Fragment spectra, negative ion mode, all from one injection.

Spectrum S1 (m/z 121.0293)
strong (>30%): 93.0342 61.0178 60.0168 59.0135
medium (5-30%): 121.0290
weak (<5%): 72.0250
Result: Ion C7H5O2-, likely [M-H]- of C7H6O2; structure open. It comes off at 2.8 min. CE 35.

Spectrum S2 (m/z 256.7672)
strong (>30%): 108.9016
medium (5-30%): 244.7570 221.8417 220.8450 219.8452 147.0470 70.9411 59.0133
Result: Likely inorganic or metal-containing ion. The spectrum may be mixed. It comes off at 2.7 min. CE 35.

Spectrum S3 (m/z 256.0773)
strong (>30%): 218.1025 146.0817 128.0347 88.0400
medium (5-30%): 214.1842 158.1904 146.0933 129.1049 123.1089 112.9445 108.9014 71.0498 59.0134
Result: Likely pantothenic acid, CC(C)(CO)C(O)C(=O)NCCC(=O)O (C9H17NO5, [M+Cl]-). Likely class: Organooxygen compounds. The selected precursor is its M+2 isotope peak. The spectrum may be mixed. It comes off at 2.9 min. CE 35.

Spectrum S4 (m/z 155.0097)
strong (>30%): 111.0196 [C4H3N2O2-] 59.0135 [C2H3O2-]
Result: Ion C5H3N2O4-, likely [M-H]- of C5H4N2O4; structure open. It comes off at 2.6 min. CE 35.
Structure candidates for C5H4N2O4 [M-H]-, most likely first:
Orotic acid, O=C(O)c1cc(O)nc(O)n1, p=26%
4-hydroxy-6-oxo-3H-pyridazine-3-carboxylic acid, O=C1C=C(O)C(C(=O)O)N=N1, p=5%
2-acetyloxyimino-2-cyanoacetic acid, CC(=O)ON=C(C#N)C(=O)O, p=4%
other, p=65%

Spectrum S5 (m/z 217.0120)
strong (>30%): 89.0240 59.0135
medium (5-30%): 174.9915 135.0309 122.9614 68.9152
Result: Formula candidates: C4H10O8P- (score 0.85, explains 58%). If C4H10O8P-: fragments: 89.0240 C3H5O3-, 59.0135 C2H3O2-. It comes off at 2.6 min. CE 35.

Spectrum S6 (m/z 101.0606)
strong (>30%): 101.0603 [C5H9O2- (precursor)] 59.0135 [C2H3O2-] 57.0341 [C3H5O-]
medium (5-30%): 94.0269 68.0836 60.0168
Result: Ion C5H9O2-, likely [M-H]- of C5H10O2; structure open. The spectrum may be mixed. It comes off at 2.6 min. CE 35.
Structure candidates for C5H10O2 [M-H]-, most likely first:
isovalerate, CC(C)CC(=O)O, p=31%
Propyl acetate, CCCOC(C)=O, p=11%
Isopropyl acetate, CC(=O)OC(C)C, p=7%
Pivalic acid, CC(C)(C)C(=O)O, p=5%
Methyl isobutyrate, COC(=O)C(C)C, p=4%
other, p=42%

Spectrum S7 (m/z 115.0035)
strong (>30%): 71.0135 [C3H3O2-]
medium (5-30%): 97.1625 71.0497 70.5588 66.4865 60.2367 50.1287
Result: Tentatively Fumaric acid, O=C(O)C=CC(=O)O (C4H4O4, [M-H]-). A better scan would help confirm this. It comes off at 2.5 min. CE 35.
Structure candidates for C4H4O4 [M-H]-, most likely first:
Fumaric acid, O=C(O)C=CC(=O)O, p=53%
5,5-dihydroxyfuran-2-one, O=C1C=CC(O)(O)O1, p=4%
other, p=43%

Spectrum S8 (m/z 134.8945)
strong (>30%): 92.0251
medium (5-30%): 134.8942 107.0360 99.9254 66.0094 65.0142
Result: Unknown. The spectrum may be mixed. It comes off at 2.5 min. CE 35.

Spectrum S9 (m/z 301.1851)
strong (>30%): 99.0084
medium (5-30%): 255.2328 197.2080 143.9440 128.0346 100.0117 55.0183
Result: Ion formula probably C15H26NO5-. The selected precursor is its M+1 isotope peak. It comes off at 2.9 min. CE 35.

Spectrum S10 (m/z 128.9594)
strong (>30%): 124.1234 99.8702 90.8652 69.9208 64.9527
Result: Likely inorganic or metal-containing ion. The spectrum may be mixed. It comes off at 2.9 min. CE 35.

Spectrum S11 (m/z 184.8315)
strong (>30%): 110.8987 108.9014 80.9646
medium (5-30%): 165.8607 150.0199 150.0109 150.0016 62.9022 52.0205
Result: Likely inorganic or metal-containing ion. The spectrum may be mixed. It comes off at 2.5 min. CE 35.

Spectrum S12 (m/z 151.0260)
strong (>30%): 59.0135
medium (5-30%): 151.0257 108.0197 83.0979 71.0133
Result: Ion formula probably C5H3N4O2-. It comes off at 2.8 min. CE 35.

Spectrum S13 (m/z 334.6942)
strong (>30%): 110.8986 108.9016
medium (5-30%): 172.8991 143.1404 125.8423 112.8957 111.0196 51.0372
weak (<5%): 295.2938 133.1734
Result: Likely inorganic or metal-containing ion. It comes off at 2.5 min. CE 35.

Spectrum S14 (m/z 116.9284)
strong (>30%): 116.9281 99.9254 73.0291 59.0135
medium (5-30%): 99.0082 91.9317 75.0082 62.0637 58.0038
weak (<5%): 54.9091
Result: No confident match or formula. The spectrum may be mixed. It comes off at 2.5 min. CE 35.

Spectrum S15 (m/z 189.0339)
strong (>30%): 150.0018 149.9852 149.9776 101.0239 [C4H5O3-] 100.9330 89.0239 [C3H5O3-] 74.0242 [C2H4NO2-] 59.0134 [C2H3O2-] 57.9077
Result: Ion C6H9N2O3S-, likely [M-H]- of C6H10N2O3S; structure open. Likely class: Carboxylic acids and derivatives. A better scan would help confirm this. It comes off at 2.6 min. CE 35.
Structure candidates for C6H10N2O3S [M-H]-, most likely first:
2-[[(4R)-1,3-thiazolidine-4-carbonyl]amino]acetic acid, O=C(O)CNC(=O)C1CSCN1 (in silico), p=20%
other, p=80%

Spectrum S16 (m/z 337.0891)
strong (>30%): 61.9880
medium (5-30%): 274.0928 110.8986 108.9016
weak (<5%): 89.0239 [C3H5O3-]
Result: Ion formula probably C11H17N2O10-. It comes off at 2.8 min. CE 35.

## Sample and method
Species: Vibrio cholerae
Acquired on: Thermo Fusion Orbitrap
Sample: strain: N16961 background; method: hilic neg; material: bacterial cells; sample source: Bacterial origin; factor: mutanat
Project: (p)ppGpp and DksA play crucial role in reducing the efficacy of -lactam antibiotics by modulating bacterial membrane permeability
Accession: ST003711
